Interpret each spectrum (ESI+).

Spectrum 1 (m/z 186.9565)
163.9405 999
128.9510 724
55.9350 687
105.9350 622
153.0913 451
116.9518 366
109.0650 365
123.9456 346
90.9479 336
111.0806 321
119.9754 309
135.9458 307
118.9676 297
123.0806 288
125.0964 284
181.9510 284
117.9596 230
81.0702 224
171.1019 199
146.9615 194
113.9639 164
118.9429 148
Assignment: Reads as inorganic or metal-containing ion. Observed at 1.9 min.

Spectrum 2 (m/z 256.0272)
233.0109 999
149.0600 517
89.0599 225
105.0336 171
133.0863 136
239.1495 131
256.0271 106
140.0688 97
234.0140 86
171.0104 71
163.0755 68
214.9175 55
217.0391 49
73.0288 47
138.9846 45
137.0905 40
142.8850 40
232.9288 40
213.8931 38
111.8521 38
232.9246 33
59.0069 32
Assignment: Reads as metal adduct ion. Observed at 1.9 min.

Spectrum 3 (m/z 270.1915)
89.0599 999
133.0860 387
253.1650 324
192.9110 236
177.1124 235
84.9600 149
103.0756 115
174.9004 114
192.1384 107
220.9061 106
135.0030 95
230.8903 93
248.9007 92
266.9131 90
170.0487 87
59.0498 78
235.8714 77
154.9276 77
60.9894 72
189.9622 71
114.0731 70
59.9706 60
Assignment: Tentatively 2,5,8,11,14-Pentaoxahexadecan-16-ol, COCCOCCOCCOCCOCCO (C11H24O6, [M+NH4]+). Observed at 1.9 min.
Possible structures for C11H24O6 [M+NH4]+ (probability): 2,5,8,11,14-Pentaoxahexadecan-16-ol, COCCOCCOCCOCCOCCO 0.53 | OCCCOCCOCCOCCOCCO (in silico) 0.03 | none of these 0.44
Annotated peaks: 59.0498 = C3H7O+ | 89.0599 = C4H9O2+ | 103.0756 = C5H11O2+ | 133.0860 = C6H13O3+ | 177.1124 = C8H17O4+ loss of C3H11NO2 | 253.1650 = C11H25O6+ loss of NH3

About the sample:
Sample origin: Mus musculus
Mass spectrometer: Q Exactive
Method: C18 positive mode DDA Q Exactive
Material: serum
Title: Maternal Infant Mouse Antibiotics
